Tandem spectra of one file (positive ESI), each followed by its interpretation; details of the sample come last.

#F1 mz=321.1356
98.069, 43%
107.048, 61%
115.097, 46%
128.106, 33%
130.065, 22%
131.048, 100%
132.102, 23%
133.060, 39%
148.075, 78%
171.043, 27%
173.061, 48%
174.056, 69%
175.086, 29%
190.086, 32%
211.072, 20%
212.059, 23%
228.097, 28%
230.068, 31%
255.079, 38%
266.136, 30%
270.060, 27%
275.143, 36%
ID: Unknown. RT 239 s.

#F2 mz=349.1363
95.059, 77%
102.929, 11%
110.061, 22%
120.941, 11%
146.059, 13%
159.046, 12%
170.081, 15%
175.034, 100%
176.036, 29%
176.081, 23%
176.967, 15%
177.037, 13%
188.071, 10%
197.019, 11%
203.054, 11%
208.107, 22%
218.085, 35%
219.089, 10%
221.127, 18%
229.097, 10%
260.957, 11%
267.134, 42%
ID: [M+H-H2O]+ of C17H22N2O7; a weak lead is 1-beta-D-Glucopyranosyl-L-tryptophan, NC(Cc1cn(C2OC(CO)C(O)C(O)C2O)c2ccccc12)C(=O)O or something close to it. Another ion of the same compound would help confirm this. (p = 0.55). RT 100 s.
Peak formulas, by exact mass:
- 267.134 C13H19N2O4+ (C4H2O2 lost)
- 229.097 C13H13N2O2+
- 221.127 C12H17N2O2+
- 203.054 C8H11O6+
- 197.019 C7H5N2O5+
- 188.071 C11H10NO2+
- 175.034 C5H7N2O5+
- 170.081 C8H12NO3+
- 146.059 C9H8NO+
- 110.061 C6H8NO+
- 95.059 C5H7N2+

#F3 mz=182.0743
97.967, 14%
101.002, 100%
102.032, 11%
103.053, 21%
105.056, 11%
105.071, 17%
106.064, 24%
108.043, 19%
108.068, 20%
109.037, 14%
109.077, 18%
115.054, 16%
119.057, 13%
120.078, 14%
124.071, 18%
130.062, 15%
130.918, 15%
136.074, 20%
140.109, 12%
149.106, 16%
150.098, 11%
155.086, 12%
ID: Unassigned. RT 109 s.

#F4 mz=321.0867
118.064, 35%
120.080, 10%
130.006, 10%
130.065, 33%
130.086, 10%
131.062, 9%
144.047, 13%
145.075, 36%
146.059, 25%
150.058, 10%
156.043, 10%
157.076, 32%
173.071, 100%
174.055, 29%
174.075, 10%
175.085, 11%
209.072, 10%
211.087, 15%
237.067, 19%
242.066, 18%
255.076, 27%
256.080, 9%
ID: Ranked ion formulas (unconfirmed): C15H17N2O4S+, score 0.20. RT 232 s.

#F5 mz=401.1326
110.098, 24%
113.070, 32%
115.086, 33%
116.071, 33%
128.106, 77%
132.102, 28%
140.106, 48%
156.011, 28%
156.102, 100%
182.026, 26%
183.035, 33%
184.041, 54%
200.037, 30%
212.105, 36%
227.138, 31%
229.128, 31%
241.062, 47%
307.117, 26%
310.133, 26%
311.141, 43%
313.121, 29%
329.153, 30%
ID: By mass alone: 116.071 C5H10NO2+, 115.086 C5H11N2O+. RT 240 s.

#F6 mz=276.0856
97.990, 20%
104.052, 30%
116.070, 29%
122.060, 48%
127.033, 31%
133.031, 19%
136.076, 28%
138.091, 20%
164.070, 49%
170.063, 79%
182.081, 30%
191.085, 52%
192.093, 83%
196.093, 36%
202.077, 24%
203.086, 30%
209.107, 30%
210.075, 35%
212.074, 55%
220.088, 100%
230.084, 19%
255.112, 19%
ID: By mass alone: 116.070 C5H10NO2+. RT 239 s.

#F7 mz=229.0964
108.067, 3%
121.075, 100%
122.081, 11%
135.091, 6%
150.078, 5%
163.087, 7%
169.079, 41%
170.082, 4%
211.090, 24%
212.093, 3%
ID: Best ion formula, uncertain: C13H13N2O2+. (p = 0.63). RT 107 s.
Peak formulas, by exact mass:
- 163.087 C9H11N2O+ (C4H2O lost)
- 121.075 C7H9N2+

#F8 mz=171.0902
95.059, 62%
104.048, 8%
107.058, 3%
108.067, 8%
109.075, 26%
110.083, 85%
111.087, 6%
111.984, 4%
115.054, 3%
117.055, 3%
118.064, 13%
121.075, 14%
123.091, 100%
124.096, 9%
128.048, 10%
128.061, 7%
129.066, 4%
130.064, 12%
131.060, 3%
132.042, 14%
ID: Best ion formula, uncertain: C11H11N2+. Another ion of the same compound would help confirm this. RT 115 s.

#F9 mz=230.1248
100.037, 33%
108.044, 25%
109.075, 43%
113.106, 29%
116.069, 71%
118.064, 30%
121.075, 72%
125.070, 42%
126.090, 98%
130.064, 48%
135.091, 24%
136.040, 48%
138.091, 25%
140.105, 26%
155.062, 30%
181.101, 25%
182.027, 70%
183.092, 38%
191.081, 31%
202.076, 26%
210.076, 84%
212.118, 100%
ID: By mass alone: 113.106 C6H13N2+. Ranked ion formulas (unconfirmed): C13H16N3O+, score 0.09. RT 121 s.

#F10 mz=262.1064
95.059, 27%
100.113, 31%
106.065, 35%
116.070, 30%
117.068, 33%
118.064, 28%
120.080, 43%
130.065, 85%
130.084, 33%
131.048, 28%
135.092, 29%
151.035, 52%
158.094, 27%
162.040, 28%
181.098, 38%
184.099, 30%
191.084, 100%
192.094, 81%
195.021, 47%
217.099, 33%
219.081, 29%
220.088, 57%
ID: Losses from the precursor: C5H8O4 to 130.065. By mass alone: 116.070 C5H10NO2+, 100.113 C6H14N+. RT 224 s.

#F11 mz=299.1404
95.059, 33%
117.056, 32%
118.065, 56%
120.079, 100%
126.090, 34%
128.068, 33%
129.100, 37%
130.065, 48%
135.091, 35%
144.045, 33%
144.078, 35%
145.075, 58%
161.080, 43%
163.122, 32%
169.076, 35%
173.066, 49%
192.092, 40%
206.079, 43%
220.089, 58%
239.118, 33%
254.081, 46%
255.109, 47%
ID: Losses from the precursor: C2H7N to 254.081, C2H4O2 to 239.118. RT 241 s.

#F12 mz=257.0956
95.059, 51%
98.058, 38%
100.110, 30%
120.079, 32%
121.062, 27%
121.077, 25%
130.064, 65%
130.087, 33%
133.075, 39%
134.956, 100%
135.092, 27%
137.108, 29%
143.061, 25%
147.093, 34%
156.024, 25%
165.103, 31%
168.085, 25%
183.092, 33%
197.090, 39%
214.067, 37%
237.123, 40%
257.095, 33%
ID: By mass alone: 137.108 C8H13N2+, 100.110 C6H14N+. RT 224 s.

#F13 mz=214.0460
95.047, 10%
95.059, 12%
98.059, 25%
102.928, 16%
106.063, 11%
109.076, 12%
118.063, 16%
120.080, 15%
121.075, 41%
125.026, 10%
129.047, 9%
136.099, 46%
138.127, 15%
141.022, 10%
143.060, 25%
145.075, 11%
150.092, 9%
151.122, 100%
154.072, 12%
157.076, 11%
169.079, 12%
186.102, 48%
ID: Best ion formula, uncertain: C10H9NNaO3+. Another ion of the same compound would help confirm this. Some main peaks are unassigned, so the spectrum may be mixed. RT 106 s.

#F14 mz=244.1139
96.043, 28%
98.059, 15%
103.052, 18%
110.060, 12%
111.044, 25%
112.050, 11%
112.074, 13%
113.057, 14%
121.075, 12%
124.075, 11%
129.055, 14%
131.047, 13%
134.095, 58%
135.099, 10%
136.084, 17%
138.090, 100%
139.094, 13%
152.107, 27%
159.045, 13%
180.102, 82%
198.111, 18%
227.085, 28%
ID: Best ion formula, uncertain: C11H18NO5+. This spectrum alone may not be enough to confirm it. (p = 0.60). RT 227 s.
Peak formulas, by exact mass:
- 198.111 C10H16NO3+ (CH2O2 lost)
- 180.102 C10H14NO2+ (CH2O2 + H2O lost)
- 152.107 C9H14NO+ (C2H4O4 lost)
- 138.090 C8H12NO+
- 134.095 C9H12N+
- 131.047 C9H7O+
- 129.055 C6H9O3+
- 124.075 C7H10NO+
- 112.074 C6H10NO+
- 111.044 C6H7O2+
- 110.060 C6H8NO+
- 103.052 C8H7+
- 98.059 C5H8NO+
- 96.043 C5H6NO+

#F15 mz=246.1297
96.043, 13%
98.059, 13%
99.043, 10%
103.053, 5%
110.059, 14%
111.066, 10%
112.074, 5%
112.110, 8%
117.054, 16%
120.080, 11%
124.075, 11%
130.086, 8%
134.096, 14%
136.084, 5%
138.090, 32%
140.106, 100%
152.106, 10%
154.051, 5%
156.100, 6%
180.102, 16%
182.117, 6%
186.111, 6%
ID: Ranked ion formulas (unconfirmed): C11H20NO5+, score 0.78. Top candidate: [M+H]+ of C11H19NO5. If C11H20NO5+: main product ions: 186.111 C9H16NO3+, 182.117 C10H16NO2+, 180.102 C10H14NO2+, 156.100 C8H14NO2+, 152.106 C9H14NO+, 140.106 C8H14NO+, 138.090 C8H12NO+, 134.096 C9H12N+, 130.086 C6H12NO2+, 124.075 C7H10NO+, 120.080 C8H10N+, 117.054 C5H9O3+, 112.110 C7H14N+, 112.074 C6H10NO+, 110.059 C6H8NO+, 103.053 C8H7+, 99.043 C5H7O2+, 98.059 C5H8NO+, 96.043 C5H6NO+. RT 221 s.

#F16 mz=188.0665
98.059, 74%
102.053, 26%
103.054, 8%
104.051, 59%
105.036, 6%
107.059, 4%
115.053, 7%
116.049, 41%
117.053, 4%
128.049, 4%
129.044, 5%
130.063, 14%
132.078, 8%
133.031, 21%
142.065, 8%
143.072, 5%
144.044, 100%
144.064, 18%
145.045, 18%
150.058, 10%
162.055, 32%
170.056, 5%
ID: Best ion formula, uncertain: C9H11NNaO2+. Another ion of the same compound would help confirm this. RT 111 s.

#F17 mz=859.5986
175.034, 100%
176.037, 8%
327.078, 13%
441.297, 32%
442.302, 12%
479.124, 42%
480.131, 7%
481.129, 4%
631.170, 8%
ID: The ion is C52H84NaO8+. This scan alone may not settle the call. (p = 0.94). RT 94 s.
Candidates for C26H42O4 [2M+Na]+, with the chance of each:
- Diisononyl phthalate, CC(C)CCCCCCOC(=O)c1ccccc1C(=O)OCCCCCCC(C)C: 21%
- bis(2,4-dimethylheptyl) benzene-1,2-dicarboxylate, CCCC(C)CC(C)COC(=O)c1ccccc1C(=O)OCC(C)CC(C)CCC: 8%
- Bis(3,5,5-trimethylhexyl) phthalate, CC(CCOC(=O)c1ccccc1C(=O)OCCC(C)CC(C)(C)C)CC(C)(C)C: 7%
- Dinonyl phthalate, CCCCCCCCCOC(=O)c1ccccc1C(=O)OCCCCCCCCC: 4%
- bis(2,6-dimethylheptyl) benzene-1,2-dicarboxylate, CC(C)CCCC(C)COC(=O)c1ccccc1C(=O)OCC(C)CCCC(C)C: 3%
- something else: 57%
Peak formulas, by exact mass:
- 175.034 C8H8NaO3+

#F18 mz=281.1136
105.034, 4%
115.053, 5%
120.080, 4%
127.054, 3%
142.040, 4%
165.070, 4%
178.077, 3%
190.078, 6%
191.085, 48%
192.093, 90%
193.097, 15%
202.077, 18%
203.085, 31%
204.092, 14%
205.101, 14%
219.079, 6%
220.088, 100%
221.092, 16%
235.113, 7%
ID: Best ion formula, uncertain: C13H17N2O5+. This scan alone may not settle the call. Some main peaks are unassigned, so the spectrum may be mixed. RT 121 s.

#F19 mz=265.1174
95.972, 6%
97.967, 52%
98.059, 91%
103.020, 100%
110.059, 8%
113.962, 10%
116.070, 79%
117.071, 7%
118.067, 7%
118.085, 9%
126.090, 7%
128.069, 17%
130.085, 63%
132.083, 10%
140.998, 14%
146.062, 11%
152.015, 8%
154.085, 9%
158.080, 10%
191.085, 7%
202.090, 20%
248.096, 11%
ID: By mass alone: 118.085 C5H12NO2+, 116.070 C5H10NO2+. Ranked ion formulas (unconfirmed): C10H21N2O4S+, score 0.10. RT 109 s.

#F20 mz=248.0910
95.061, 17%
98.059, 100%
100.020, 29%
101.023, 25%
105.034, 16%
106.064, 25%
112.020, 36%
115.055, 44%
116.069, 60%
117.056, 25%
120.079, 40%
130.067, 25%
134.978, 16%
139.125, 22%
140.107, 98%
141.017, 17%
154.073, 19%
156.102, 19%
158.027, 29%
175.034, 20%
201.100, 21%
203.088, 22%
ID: By mass alone: 116.069 C5H10NO2+, 95.061 C5H7N2+. Ranked ion formulas (unconfirmed): C10H18NO4S+, score 0.19. RT 113 s.

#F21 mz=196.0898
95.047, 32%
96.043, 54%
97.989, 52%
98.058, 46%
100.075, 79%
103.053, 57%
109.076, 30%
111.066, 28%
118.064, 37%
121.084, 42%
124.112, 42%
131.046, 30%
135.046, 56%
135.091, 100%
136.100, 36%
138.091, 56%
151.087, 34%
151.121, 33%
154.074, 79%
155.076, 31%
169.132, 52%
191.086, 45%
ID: No confident match or formula. RT 230 s.

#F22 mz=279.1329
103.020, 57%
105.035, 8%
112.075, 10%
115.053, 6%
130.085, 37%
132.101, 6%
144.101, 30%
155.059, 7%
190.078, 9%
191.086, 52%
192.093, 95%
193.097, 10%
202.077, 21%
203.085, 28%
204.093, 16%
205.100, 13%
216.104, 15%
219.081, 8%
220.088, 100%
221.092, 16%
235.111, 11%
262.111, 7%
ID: Ranked ion formulas (unconfirmed): C11H23N2O4S+, score 0.11. RT 225 s.

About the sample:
Organism: Photorhabdus or Xenorhabdus
Mass spectrometer: impact
Preparation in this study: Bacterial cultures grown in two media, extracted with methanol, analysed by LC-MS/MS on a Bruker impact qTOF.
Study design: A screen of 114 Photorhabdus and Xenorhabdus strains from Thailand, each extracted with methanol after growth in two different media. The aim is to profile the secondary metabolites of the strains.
Material: bacterial culture extract
Extract: methanol
Method: Bruker impact qTOF LC-MS/MS
Study: PhotoXeno Thai screen
Keywords: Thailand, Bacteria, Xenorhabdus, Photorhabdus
